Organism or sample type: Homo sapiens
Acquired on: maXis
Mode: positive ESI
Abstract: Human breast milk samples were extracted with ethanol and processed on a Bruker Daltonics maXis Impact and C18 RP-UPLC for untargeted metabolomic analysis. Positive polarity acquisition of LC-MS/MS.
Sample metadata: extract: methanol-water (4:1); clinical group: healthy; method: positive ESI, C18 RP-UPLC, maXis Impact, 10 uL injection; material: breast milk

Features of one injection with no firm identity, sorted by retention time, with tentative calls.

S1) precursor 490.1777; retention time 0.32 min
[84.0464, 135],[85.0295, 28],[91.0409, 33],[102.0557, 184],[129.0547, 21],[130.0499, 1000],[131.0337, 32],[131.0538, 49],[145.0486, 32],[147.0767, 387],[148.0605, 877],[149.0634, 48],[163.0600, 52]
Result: Probably not a sample metabolite as such: magnesium adduct ion, MgC17H30N4O11+. Confidence 0.56.

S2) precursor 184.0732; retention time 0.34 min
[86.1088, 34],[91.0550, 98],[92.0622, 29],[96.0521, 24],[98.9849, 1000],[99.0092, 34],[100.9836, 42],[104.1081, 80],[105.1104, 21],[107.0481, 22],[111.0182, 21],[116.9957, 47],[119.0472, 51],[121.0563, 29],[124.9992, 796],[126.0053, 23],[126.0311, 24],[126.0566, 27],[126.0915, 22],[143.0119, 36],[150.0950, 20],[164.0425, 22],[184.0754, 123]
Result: The ion is C5H15NO4P+. A better scan would help confirm this. Confidence 0.97.
Peak formulas, by exact mass: 98.9849: H4O4P+ (loss of C5H11N); 124.9992: C2H6O4P+ (loss of C3H9N); 184.0754: precursor

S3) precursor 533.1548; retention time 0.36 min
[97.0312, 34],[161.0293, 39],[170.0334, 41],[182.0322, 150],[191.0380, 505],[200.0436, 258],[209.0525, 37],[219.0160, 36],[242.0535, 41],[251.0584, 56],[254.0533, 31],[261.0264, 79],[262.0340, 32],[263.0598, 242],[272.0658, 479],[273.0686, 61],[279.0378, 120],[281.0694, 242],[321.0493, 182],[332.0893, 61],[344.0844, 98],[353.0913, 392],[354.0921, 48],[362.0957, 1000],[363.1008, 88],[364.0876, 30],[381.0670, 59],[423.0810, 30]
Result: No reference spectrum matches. Formula candidates: C20H29N4O11S+, score 0.15. Mass differences fit C6H12O6 to 353.0913.

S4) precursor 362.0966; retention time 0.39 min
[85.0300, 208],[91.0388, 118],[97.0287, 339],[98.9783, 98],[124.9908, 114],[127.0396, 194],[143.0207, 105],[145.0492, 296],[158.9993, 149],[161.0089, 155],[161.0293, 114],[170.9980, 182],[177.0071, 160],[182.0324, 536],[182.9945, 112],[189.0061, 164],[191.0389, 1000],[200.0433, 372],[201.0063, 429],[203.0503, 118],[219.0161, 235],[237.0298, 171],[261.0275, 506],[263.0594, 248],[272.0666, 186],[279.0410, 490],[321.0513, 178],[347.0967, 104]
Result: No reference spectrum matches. No confident formula. Mass differences fit C6H10O5 to 200.0433, C6H12O6 to 182.0324. Small ions: 127.0396 C6H7O3+, 97.0287 C5H5O2+, 91.0388 C3H7O3+.

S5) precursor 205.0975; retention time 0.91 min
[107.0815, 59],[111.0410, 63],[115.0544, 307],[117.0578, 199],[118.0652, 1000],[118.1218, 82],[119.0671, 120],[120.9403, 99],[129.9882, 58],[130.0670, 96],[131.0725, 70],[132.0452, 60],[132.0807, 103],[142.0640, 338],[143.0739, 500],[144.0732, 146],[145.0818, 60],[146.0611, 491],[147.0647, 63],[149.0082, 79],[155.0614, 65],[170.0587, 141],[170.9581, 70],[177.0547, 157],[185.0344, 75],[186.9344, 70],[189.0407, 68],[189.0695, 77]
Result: Likely formula C11H12N2O2 ([M+H]+, ion C11H13N2O2+). A better scan would help confirm this. Confidence 0.92.
Peak formulas, by exact mass: 115.0544: C9H7+ (loss of C2H6N2O2); 117.0578: C8H7N+•; 118.0652: C8H8N+ (loss of C3H5NO2); 132.0452: C8H6NO+ (loss of C3H7NO); 132.0807: C9H10N+ (loss of C2H3NO2); 143.0739: C10H9N+•; 155.0614: C10H7N2+ (loss of CH6O2)
Possible structures for C11H12N2O2 [M+H]+ (probability): Tryptophan, NC(Cc1c[nH]c2ccccc12)C(=O)O 0.30; not listed 0.70

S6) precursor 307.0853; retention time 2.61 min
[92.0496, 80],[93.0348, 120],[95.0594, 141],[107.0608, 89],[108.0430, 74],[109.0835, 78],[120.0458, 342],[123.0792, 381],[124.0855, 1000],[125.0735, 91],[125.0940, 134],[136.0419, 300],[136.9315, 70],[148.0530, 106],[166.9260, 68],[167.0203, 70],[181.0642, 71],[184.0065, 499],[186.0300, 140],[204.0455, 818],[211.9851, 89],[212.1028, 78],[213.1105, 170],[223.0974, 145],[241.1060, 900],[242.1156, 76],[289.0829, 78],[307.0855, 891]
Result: The ion is C13H15N4O3S+. Confidence 1.00.
Peak formulas, by exact mass: 92.0496: C6H6N+; 95.0594: C5H7N2+; 107.0608: C6H7N2+; 123.0792: C6H9N3+•; 136.0419: C4H10NO2S+ (loss of C9H5N3O); 148.0530: C4H10N3OS+ (loss of C9H5NO2); 167.0203: C5H3N4O3+ (loss of C8H12S); 184.0065: C7H6NO3S+ (loss of C6H9N3); 204.0455: C9H8N4S+•; 223.0974: C13H11N4+ (loss of H4O3S); 307.0855: precursor

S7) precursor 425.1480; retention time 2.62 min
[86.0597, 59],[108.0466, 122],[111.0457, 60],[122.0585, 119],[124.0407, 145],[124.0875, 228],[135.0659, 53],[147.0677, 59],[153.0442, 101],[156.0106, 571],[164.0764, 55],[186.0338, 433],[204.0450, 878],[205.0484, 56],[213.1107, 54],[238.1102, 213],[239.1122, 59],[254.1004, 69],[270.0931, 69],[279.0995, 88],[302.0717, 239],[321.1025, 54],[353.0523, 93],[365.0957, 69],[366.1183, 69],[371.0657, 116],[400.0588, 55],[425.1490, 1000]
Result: Best ion formula, uncertain: C18H25N4O6S+. Confidence 0.72.
Peak formulas, by exact mass: 86.0597: C4H8NO+; 122.0585: C5H6N4+•; 124.0875: C6H10N3+; 156.0106: C6H6NO2S+; 238.1102: C9H20NO4S+ (loss of C9H5N3O2); 254.1004: C16H16NS+ (loss of C2H9N3O6); 279.0995: C10H19N2O5S+ (loss of C8H6N2O); 302.0717: C15H14N2O3S+•; 321.1025: C14H17N4O3S+ (loss of C4H8O3); 425.1490: precursor
Possible structures for C18H24N4O6S [M+H]+ (probability): Cc1cc(C)nc(NS(=O)(=O)c2ccc(NC3OC(C)C(O)C(O)C3O)cc2)n1 (in silico) 0.15; not listed 0.85

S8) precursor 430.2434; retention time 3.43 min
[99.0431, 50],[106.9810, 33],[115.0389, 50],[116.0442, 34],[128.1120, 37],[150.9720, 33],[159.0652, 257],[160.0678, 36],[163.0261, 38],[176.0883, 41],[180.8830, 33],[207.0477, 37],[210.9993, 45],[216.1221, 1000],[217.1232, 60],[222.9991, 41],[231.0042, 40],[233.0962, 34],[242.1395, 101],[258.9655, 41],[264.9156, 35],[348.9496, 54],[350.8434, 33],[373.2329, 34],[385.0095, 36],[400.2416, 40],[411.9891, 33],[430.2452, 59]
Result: Best ion formula, uncertain: C21H36NO8+. A better scan would help confirm this. Confidence 0.80.
Peak formulas, by exact mass: 99.0431: C5H7O2+; 115.0389: C5H7O3+; 159.0652: C7H11O4+; 216.1221: C10H18NO4+; 242.1395: C12H20NO4+ (loss of C9H16O4); 430.2452: precursor

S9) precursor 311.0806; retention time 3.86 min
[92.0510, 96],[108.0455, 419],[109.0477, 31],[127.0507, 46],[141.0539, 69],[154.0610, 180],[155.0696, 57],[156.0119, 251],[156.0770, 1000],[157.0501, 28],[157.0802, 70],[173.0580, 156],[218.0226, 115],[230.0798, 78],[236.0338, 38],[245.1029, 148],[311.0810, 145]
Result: [M+H]+ of C12H14N4O4S, probably Sulfadimethoxine, COc1cc(NS(=O)(=O)c2ccc(N)cc2)nc(OC)n1. Confidence 0.78.
Peak formulas, by exact mass: 127.0507: C5H7N2O2+ (loss of C7H8N2O2S); 141.0539: C7H9O3+ (loss of C5H6N4OS); 154.0610: C6H8N3O2+ (*Nc1cc(OC)nc(OC)n1); 155.0696: C8H11O3+ (loss of C4H4N4OS); 156.0119: C6H6NO2S+ (*S(=O)(=O)c1ccc(N)cc1); 156.0770: C6H10N3O2+ (*Nc1cc(OC)nc(OC)n1); 173.0580: C9H7N3O+•; 218.0226: C6H8N3O4S+ (*S(=O)(=O)Nc1cc(OC)nc(OC)n1); 245.1029: C12H13N4O2+ (loss of H2O2S); 311.0810: precursor
Possible structures for C12H14N4O4S [M+H]+ (probability): Sulfadimethoxine, COc1cc(NS(=O)(=O)c2ccc(N)cc2)nc(OC)n1 0.78; sulphamoprine, COc1cc(OC)nc(NS(=O)(=O)c2ccc(N)cc2)n1 0.09; Sulfadoxine, COc1ncnc(NS(=O)(=O)c2ccc(N)cc2)c1OC 0.05; not listed 0.08

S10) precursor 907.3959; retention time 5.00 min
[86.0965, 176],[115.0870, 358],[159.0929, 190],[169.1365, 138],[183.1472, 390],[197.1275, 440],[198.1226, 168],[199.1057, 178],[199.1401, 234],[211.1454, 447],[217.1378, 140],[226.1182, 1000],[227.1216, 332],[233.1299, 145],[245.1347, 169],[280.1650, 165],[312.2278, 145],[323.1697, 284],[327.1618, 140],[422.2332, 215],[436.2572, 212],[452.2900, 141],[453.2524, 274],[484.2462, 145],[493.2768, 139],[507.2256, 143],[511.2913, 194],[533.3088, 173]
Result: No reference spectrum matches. No confident formula. Small ions: 115.0870 C5H11N2O+, 86.0965 C5H12N+. Commonly read as 86.0965 (leucine or isoleucine immonium), though other structures fit.

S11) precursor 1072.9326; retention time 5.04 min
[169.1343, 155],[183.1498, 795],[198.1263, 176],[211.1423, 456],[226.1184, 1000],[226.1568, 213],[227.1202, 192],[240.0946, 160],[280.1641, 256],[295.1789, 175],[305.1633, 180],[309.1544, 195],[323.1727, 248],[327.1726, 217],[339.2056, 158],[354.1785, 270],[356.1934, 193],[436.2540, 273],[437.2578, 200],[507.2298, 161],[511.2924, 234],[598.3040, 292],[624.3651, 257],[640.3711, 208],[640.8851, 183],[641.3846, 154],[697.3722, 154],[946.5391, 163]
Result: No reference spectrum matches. No confident formula. Small ions: 169.1343 C9H17N2O+.

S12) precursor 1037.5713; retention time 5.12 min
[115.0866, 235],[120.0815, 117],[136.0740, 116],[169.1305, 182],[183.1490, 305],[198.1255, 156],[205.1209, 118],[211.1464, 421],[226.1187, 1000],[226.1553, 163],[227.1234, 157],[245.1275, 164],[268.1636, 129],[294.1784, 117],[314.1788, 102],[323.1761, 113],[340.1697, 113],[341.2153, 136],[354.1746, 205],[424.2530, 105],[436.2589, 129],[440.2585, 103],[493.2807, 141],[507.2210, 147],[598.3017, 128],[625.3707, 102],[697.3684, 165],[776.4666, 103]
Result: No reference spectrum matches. No confident formula. Small ions: 120.0815 C8H10N+, 115.0866 C5H11N2O+.

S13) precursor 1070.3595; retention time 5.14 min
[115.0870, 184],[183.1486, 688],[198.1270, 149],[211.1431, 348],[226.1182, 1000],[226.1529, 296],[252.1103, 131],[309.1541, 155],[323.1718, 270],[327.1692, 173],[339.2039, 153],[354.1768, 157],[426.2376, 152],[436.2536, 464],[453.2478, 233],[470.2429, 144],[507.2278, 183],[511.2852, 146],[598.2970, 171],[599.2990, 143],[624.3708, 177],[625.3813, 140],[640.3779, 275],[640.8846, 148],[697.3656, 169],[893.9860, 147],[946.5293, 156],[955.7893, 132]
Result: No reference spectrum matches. No confident formula. Small ions: 115.0870 C5H11N2O+.

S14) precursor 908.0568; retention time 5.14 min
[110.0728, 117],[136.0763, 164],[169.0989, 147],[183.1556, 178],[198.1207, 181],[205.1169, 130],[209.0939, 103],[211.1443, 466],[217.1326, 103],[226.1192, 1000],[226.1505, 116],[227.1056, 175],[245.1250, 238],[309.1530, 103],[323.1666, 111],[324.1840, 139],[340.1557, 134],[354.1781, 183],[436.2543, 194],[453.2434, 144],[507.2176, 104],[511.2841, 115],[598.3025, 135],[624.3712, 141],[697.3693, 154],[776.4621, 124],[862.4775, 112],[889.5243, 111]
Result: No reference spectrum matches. No confident formula. Small ions: 136.0763 C8H10NO+. Commonly read as 136.0763 (tyrosine immonium), though other structures fit.

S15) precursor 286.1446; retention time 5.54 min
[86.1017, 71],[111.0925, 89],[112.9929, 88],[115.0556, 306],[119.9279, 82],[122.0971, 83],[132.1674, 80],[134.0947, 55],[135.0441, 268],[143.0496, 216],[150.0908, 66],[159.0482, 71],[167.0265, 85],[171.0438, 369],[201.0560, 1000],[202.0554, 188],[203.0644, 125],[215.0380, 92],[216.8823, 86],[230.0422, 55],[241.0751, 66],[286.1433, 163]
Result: The ion is C17H20NO3+. A better scan would help confirm this.

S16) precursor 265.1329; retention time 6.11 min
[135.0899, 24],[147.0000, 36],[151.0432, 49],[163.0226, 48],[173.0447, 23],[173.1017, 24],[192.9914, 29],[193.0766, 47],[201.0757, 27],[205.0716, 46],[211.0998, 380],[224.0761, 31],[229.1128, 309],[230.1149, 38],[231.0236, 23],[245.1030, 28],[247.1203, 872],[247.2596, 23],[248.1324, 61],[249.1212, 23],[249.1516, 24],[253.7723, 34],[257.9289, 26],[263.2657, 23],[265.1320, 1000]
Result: Best ion formula, uncertain: C17H17N2O+. A better scan would help confirm this.

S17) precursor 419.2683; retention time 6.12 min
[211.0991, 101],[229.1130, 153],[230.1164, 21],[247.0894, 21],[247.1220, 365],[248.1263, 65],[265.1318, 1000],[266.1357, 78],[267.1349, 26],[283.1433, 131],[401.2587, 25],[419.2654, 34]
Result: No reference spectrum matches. Formula candidates: C19H39N4O4S+, score 0.11.

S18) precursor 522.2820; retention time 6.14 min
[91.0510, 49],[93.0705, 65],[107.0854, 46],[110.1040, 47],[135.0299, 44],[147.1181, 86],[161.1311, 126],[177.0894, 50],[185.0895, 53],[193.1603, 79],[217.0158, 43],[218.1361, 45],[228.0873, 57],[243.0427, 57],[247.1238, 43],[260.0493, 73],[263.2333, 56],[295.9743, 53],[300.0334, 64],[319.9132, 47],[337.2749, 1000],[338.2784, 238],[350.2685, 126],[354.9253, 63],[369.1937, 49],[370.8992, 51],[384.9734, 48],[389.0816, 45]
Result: Likely the lipid LPS 18:2 (C24H44NO9P, [M+H]+). Confidence 0.76.
Peak formulas, by exact mass: 93.0705: C7H9+; 107.0854: C8H11+; 228.0873: C10H14NO5+; 243.0427: C10H12O5P+; 337.2749: C21H37O3+ (loss of C3H8NO6P); 350.2685: C21H36NO3+ (loss of C3H9O6P)

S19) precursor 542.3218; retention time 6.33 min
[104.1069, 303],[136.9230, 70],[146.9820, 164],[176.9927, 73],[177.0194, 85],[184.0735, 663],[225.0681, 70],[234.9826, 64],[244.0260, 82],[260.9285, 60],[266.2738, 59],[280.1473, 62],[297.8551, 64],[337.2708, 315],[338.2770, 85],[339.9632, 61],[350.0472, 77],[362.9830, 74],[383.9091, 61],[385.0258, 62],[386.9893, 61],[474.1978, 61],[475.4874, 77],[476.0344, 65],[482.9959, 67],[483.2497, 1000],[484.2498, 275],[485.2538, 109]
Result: A weak lead: LPC 20:5, C28H48NO7P, [M+H]+. Confidence 0.58.
Peak formulas, by exact mass: 104.1069: C5H14NO+; 184.0735: C5H15NO4P+; 225.0681: C11H14O3P+; 483.2497: C25H40O7P+ (loss of C3H9N)
